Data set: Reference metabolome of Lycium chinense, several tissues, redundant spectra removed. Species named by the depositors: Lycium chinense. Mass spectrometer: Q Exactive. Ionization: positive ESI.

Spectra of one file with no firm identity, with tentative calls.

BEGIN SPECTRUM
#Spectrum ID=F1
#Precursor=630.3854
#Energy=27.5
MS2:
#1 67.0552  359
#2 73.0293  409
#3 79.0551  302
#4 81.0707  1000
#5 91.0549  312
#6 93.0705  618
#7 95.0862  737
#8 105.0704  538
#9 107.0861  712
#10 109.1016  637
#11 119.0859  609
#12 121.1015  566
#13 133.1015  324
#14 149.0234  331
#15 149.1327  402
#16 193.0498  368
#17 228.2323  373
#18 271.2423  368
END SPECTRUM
Tentative formulas, best first: C32H56NO11+ (87% of fragment height). Assuming C32H56NO11+: fragments: 271.2423 C20H31+, 228.2323 C14H30NO+, 193.0498 C10H9O4+, 149.1327 C11H17+, 149.0234 C8H5O3+, 133.1015 C10H13+, 121.1015 C9H13+, 119.0859 C9H11+, 109.1016 C8H13+, 107.0861 C8H11+, 105.0704 C8H9+, 95.0862 C7H11+, 93.0705 C7H9+, 91.0549 C7H7+, 81.0707 C6H9+, 79.0551 C6H7+, 73.0293 C3H5O2+, 67.0552 C5H7+.

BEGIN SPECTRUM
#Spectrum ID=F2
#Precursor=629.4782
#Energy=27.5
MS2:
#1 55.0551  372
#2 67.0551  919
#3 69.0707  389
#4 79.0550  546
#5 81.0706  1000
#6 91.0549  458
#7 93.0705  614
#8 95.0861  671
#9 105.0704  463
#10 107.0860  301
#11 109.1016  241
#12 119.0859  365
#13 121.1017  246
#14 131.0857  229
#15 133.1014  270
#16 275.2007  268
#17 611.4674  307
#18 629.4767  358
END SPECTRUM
By mass alone: 133.1014 C10H13+, 131.0857 C10H11+, 121.1017 C9H13+, 119.0859 C9H11+, 109.1016 C8H13+, 107.0860 C8H11+, 105.0704 C8H9+, 95.0861 C7H11+, 93.0705 C7H9+, 91.0549 C7H7+, 81.0706 C6H9+, 79.0550 C6H7+. Often a marker: 91.0549 (benzyl or tropylium); isomers are possible.

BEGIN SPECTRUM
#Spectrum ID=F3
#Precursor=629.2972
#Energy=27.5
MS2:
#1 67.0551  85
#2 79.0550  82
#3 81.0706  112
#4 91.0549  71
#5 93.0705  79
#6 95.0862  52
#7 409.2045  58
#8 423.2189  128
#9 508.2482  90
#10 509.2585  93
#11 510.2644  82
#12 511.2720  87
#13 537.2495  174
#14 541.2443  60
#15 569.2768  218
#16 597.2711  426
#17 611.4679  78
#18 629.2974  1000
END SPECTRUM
Mass differences fit CH4O to 597.2711, C2H4O2 to 569.2768. By mass alone: 95.0862 C7H11+, 93.0705 C7H9+, 91.0549 C7H7+, 81.0706 C6H9+, 79.0550 C6H7+. Often a marker: 91.0549 (benzyl or tropylium); isomers are possible.

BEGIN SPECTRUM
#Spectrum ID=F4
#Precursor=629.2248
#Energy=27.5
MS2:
#1 105.0705  77 (C8H9+)
#2 425.1625  137 (C25H21N4O3+)
#3 426.1676  98 (C22H24N3O6+)
#4 439.1352  179 (C31H19O3+ (loss of C2H14N4O6))
#5 440.1905  76
#6 441.1930  360
#7 453.1539  223 (C23H23N3O7+•)
#8 467.1719  251
#9 468.1792  189
#10 469.1877  121
#11 481.1464  120
#12 496.1718  102 (C25H26N3O8+ (loss of C8H7NO))
#13 541.2096  426 (C30H29N4O6+ (loss of C3H4O3))
#14 569.2027  1000
#15 570.2055  65
#16 597.1972  305
#17 601.2304  140 (C32H33N4O8+ (loss of CO))
#18 629.2225  653 (C33H33N4O9+ (precursor))
END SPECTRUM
Tentative composition C33H33N4O9+. Estimated probability 0.59.

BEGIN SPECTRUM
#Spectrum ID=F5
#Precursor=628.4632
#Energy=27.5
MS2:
#1 57.0708  357 (C4H9+)
#2 59.0500  137 (C3H7O+)
#3 71.0864  298 (C5H11+)
#4 73.0656  87 (C4H9O+)
#5 85.1019  181 (C6H13+)
#6 87.0448  177 (C4H7O2+)
#7 89.0604  468 (C4H9O2+)
#8 97.1017  45 (C7H13+)
#9 103.0395  1000 (C4H7O3+)
#10 103.0758  103 (C5H11O2+)
#11 117.0916  60 (C6H13O2+)
#12 131.0706  50 (C6H11O3+)
#13 133.0862  156 (C6H13O3+)
#14 147.0654  111 (C6H11O4+)
#15 177.1128  75 (C8H17O4+)
#16 191.0916  53 (C8H15O5+)
#17 235.1179  66 (C10H19O6+)
#18 271.2630  72
END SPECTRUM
Tentatively CCCCCCCCCCCCCOCCOCCOCCOCCOCCOCCOCCOCCOCC(=O)O or a related isomer (C31H62O11, [M+NH4]+). Likely class: Carboxylic acids and derivatives. Estimated probability 0.57.
Candidates for C31H62O11 [M+NH4]+, with the chance of each: 0.57 CCCCCCCCCCCCCOCCOCCOCCOCCOCCOCCOCCOCCOCC(=O)O; 0.43 not listed

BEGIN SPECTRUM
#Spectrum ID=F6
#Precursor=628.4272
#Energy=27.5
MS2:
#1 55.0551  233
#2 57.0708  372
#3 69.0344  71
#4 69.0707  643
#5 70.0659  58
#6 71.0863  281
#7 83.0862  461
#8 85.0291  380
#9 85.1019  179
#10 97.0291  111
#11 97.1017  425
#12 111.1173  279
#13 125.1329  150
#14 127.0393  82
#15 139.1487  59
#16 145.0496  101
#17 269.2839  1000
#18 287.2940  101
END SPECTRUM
By mass alone: 139.1487 C10H19+, 127.0393 C6H7O3+, 125.1329 C9H17+, 111.1173 C8H15+, 97.1017 C7H13+, 97.0291 C5H5O2+, 85.1019 C6H13+, 85.0291 C4H5O2+, 83.0862 C6H11+, 71.0863 C5H11+.

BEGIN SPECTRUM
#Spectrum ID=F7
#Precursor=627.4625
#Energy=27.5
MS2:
#1 55.0551  174 (C4H7+)
#2 67.0551  470 (C5H7+)
#3 69.0707  163 (C5H9+)
#4 79.0550  426 (C6H7+)
#5 81.0706  492 (C6H9+)
#6 91.0549  416 (C7H7+)
#7 93.0705  441 (C7H9+)
#8 95.0862  376 (C7H11+)
#9 105.0704  283 (C8H9+)
#10 107.0860  200 (C8H11+)
#11 117.0702  144 (C9H9+)
#12 119.0860  220 (C9H11+)
#13 131.0858  216 (C10H11+)
#14 133.1014  188 (C10H13+)
#15 219.1747  1000 (C15H23O+)
#16 275.2009  262 (C18H27O2+)
#17 335.2586  579 (C21H35O3+)
#18 609.4514  296 (C39H61O5+ (loss of H2O))
END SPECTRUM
Tentative composition C39H63O6+.

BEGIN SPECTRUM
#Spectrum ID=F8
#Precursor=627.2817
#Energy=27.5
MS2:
#1 405.1660  22
#2 407.2282  31
#3 419.1839  27 (C21H27N2O7+)
#4 420.1918  19 (C24H26N3O4+)
#5 421.2030  42
#6 433.2052  42 (C30H27NO2+•)
#7 434.2139  45 (C30H28NO2+ (loss of C5H11N3O5))
#8 435.2209  54 (C30H29NO2+•)
#9 449.1965  62 (C27H29O6+ (loss of C8H10N4O))
#10 463.2133  24
#11 479.1989  18 (C30H27N2O4+ (loss of C5H12N2O3))
#12 481.2207  19 (C26H31N3O6+•)
#13 494.2330  26
#14 495.2390  23
#15 507.2418  89
#16 539.2239  23
#17 567.2620  172 (C33H35N4O5+ (loss of C2H4O2))
#18 627.2819  1000 (C35H39N4O7+ (precursor))
END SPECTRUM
C35H39N4O7+; most likely C35H38N4O7 as [M+H]+. No structure assigned. Likely class: Tetrapyrroles and derivatives. Estimated probability 0.81.
Candidates for C35H38N4O7 [M+H]+, with the chance of each: 0.29 CCC1c2cc3[nH]c4c(c3C)C(=O)C(O)(C(=O)OC)c4c3nc(cc4[nH]c(cc(n2)C1C)c(C(C)=O)c4C)C(C)C3CCC(=O)O; 0.03 CC(=O)c1c(C)c2[nH]c1=Cc1[nH]c(c(CCC(=O)O)c1C)C=c1[nH]c(c(CCC(=O)O)c1C)=Cc1[nH]c(c(C)c1CCC(=O)O)C=2 (in silico); 0.68 not listed

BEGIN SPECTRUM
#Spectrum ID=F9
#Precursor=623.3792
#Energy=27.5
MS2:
#1 55.0551  347 (C4H7+)
#2 67.0551  1000 (C5H7+)
#3 69.0343  303 (C4H5O+)
#4 79.0550  502 (C6H7+)
#5 81.0342  674 (C5H5O+)
#6 81.0705  644 (C6H9+)
#7 83.0499  314 (C5H7O+)
#8 91.0549  343 (C7H7+)
#9 93.0704  450 (C7H9+)
#10 95.0861  370 (C7H11+)
#11 97.0288  209 (C5H5O2+)
#12 105.0702  275 (C8H9+)
#13 107.0860  256 (C8H11+)
#14 109.1015  517 (C8H13+)
#15 119.0857  217 (C9H11+)
#16 121.1014  200 (C9H13+)
#17 229.1432  267 (C12H21O4+)
#18 605.3669  207
END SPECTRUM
Tentative composition C34H55O10+. Estimated probability 0.56.

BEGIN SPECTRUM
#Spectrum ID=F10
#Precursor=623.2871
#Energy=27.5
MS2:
#1 403.1948  23 (C29H25NO+•)
#2 405.2103  21 (C29H27NO+•)
#3 419.2293  32 (C21H31N4O5+)
#4 431.1794  29 (C34H23+ (loss of C2H16N4O6))
#5 433.2020  54 (C27H29O5+ (loss of C9H10N4O))
#6 444.1909  24
#7 445.1990  52
#8 446.2104  31
#9 447.2195  45
#10 458.2100  73
#11 459.2180  55
#12 460.2277  51 (C32H30NO2+ (loss of C4H9N3O4))
#13 518.2302  45 (C29H32N3O6+ (loss of C7H7N))
#14 533.2562  69 (C33H33N4O3+ (loss of C3H6O3))
#15 545.2544  25 (C31H35N3O6+•)
#16 563.2630  92
#17 605.2763  94 (C36H37N4O5+ (loss of H2O))
#18 623.2864  1000 (C36H39N4O6+ (precursor))
END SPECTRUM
Tentative composition C36H39N4O6+. Estimated probability 0.63.

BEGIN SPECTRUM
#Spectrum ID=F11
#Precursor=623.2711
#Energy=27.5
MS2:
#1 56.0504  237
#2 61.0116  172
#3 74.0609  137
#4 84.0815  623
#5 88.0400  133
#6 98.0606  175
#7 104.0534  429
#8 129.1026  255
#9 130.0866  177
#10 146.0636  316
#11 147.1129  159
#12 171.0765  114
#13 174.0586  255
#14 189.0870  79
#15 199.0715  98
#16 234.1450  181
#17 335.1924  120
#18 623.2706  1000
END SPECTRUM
By mass alone: 171.0765 C7H11N2O3+, 147.1129 C6H15N2O2+, 130.0866 C6H12NO2+, 129.1026 C6H13N2O+, 98.0606 C5H8NO+, 88.0400 C3H6NO2+, 84.0815 C5H10N+. Often a marker: 84.0815 (lysine or pipecolate immonium); isomers are possible.

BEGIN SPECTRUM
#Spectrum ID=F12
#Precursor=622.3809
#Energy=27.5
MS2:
#1 79.0551  60 (C6H7+)
#2 80.0502  57 (C5H6N+)
#3 81.0706  210 (C6H9+)
#4 82.0659  294 (C5H8N+)
#5 91.0548  60 (C7H7+)
#6 94.0658  347 (C6H8N+)
#7 95.0499  62 (C6H7O+)
#8 95.0862  63 (C7H11+)
#9 108.0813  182 (C7H10N+)
#10 124.0760  146 (C7H10NO+)
#11 136.0759  149 (C8H10NO+)
#12 142.0865  397 (C7H12NO2+)
#13 154.0865  1000 (C8H12NO2+)
#14 172.0971  96 (C8H14NO3+)
#15 270.2433  118 (C16H32NO2+)
#16 412.3054  79
#17 424.3066  120 (C24H42NO5+ (loss of C6H14O7))
#18 442.3171  750 (C24H44NO6+ (loss of C6H12O6))
END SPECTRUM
Tentative composition C30H56NO12+. Estimated probability 0.63.

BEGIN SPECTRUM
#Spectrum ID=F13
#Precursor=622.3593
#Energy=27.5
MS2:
#1 67.0551  223 (C5H7+)
#2 79.0550  229 (C6H7+)
#3 81.0706  551 (C6H9+)
#4 91.0548  242 (C7H7+)
#5 93.0705  566 (C7H9+)
#6 95.0498  260 (C6H7O+)
#7 95.0861  300 (C7H11+)
#8 105.0704  403 (C8H9+)
#9 107.0860  349 (C8H11+)
#10 112.0398  415 (C5H6NO2+)
#11 119.0859  418 (C9H11+)
#12 121.1015  455 (C9H13+)
#13 123.0444  244 (C7H7O2+)
#14 140.0707  708 (C7H10NO2+)
#15 145.1013  195 (C11H13+)
#16 158.0813  522 (C7H12NO3+)
#17 176.0919  1000 (C7H14NO4+)
#18 622.3585  397 (C33H52NO10+ (precursor))
END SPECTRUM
Tentative composition C33H52NO10+. Estimated probability 0.87.

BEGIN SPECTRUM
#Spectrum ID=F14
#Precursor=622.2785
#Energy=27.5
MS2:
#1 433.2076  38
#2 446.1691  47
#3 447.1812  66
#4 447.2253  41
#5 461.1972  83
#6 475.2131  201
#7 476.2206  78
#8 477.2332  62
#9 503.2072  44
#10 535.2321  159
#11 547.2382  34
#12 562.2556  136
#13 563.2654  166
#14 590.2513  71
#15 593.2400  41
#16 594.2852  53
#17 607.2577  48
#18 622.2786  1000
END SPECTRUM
Mass differences fit CO to 594.2852, C6H10O4 to 476.2206.

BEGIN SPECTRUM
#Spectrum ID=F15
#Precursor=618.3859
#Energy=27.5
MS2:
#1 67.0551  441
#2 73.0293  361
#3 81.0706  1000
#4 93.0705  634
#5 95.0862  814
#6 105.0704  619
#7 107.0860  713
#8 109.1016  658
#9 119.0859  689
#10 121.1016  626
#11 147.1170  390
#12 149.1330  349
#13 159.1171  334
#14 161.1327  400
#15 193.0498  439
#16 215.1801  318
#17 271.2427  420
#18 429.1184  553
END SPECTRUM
Tentative formulas, best first: C31H56NO11+ (86% of fragment height). By mass alone: 161.1327 C12H17+, 159.1171 C12H15+, 149.1330 C11H17+, 147.1170 C11H15+, 121.1016 C9H13+, 119.0859 C9H11+, 109.1016 C8H13+, 107.0860 C8H11+, 105.0704 C8H9+, 95.0862 C7H11+, 93.0705 C7H9+, 81.0706 C6H9+.
